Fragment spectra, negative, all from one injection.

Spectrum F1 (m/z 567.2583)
top, 50-100%: 567.2556 [C26H44ClO11- precursor]
high, 15-50%: 531.2810 [C26H43O11- loss of HCl],59.0138 [C2H3O2-]
mid, 4-15%: 125.0244 [C6H5O3-],101.0243 [C4H5O3-],89.0244 [C3H5O3-],85.0294 [C4H5O2-],82.9541 [ClO3-],73.0293 [C3H5O2-],71.0137 [C3H3O2-]
Best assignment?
C26H44ClO11-; most likely C26H44O11 as [M+Cl]-. No structure assigned. (p = 0.80). CE 27.5.

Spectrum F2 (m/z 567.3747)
top, 50-100%: 507.3539 [C26H51O9- loss of C2H4O2],59.0138 [C2H3O2-]
high, 15-50%: 447.1750,106.0664,101.0243 [C4H5O3-],71.0138 [C3H3O2-]
mid, 4-15%: 491.1648,85.0293 [C4H5O2-],73.0295 [C3H5O2-],61.9883
What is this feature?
Ion formula probably C28H55O11-. (p = 0.82). CE 27.5.

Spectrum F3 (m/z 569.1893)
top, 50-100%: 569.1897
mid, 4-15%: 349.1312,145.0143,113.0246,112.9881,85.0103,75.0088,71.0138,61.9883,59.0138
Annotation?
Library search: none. Formula: undetermined. Fragments with one fitting formula: 145.0143 C5H5O5-, 113.0246 C5H5O3-, 75.0088 C2H3O3-, 71.0138 C3H3O2-, 59.0138 C2H3O2-. Possible markers: 113.0246 (hexuronic acid or hexose fragment). CE 27.5.

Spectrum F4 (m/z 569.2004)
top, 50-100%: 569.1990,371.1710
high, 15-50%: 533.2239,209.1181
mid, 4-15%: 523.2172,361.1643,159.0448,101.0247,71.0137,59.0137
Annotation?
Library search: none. Formula: undetermined. Precursor loses HCl to 533.2239. Fragments with one fitting formula: 101.0247 C4H5O3-, 71.0137 C3H3O2-, 59.0137 C2H3O2-. CE 27.5.

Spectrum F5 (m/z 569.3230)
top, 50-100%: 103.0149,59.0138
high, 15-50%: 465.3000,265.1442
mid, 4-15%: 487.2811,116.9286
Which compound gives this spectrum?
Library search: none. Ranked ion formulas (unconfirmed): C32H45N2O7- (74% of fragment height). Top candidate: [M-H]- of C32H46N2O7. If C32H45N2O7-: assigned ions: 487.2811 C27H39N2O6-, 465.3000 C30H41O4-, 265.1442 C15H21O4-, 103.0149 C2H3N2O3-, 59.0138 C2H3O2-. CE 27.5.

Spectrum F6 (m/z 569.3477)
top, 50-100%: 569.3481 [C34H49O7- precursor]
high, 15-50%: 511.3066 [C31H43O6- loss of C3H6O],472.2828 [C28H40O6-•],471.2749 [C28H39O6- loss of C6H10O],457.2592 [C27H37O6-]
mid, 4-15%: 537.3198,456.2508 [C27H36O6-•],137.0243 [C7H5O3-],97.0660 [C6H9O-],96.9603
Annotation?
Ion formula probably C34H49O7-. (p = 0.60). CE 27.5.

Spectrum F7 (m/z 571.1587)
top, 50-100%: 227.0710 [C14H11O3-],137.0245 [C7H5O3-]
high, 15-50%: 571.1581 [C26H32ClO12- precursor],343.0806 [C12H20ClO9-],125.0245 [C6H5O3-],121.0296 [C7H5O2-],116.9286,93.0346 [C6H5O-],61.9881,59.0138 [C2H3O2-]
What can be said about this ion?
Ion formula probably C26H32ClO12-. (p = 0.60). CE 27.5.

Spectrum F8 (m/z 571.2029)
top, 50-100%: 571.2025 [C26H35O14- precursor],183.0298 [C8H7O5-],168.0063 [C7H4O5-•],96.9601
high, 15-50%: 169.0142 [C7H5O5-],125.0244 [C6H5O3-],124.0166 [C6H4O3-•]
mid, 4-15%: 225.1128 [C12H17O4-],183.1025 [C10H15O3-],59.0138 [C2H3O2-]
Identity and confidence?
Ion formula probably C26H35O14-. (p = 0.84). CE 27.5.

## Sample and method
Source given for the study: Ardisia japonica
Mass spectrometer: Q Exactive
Title: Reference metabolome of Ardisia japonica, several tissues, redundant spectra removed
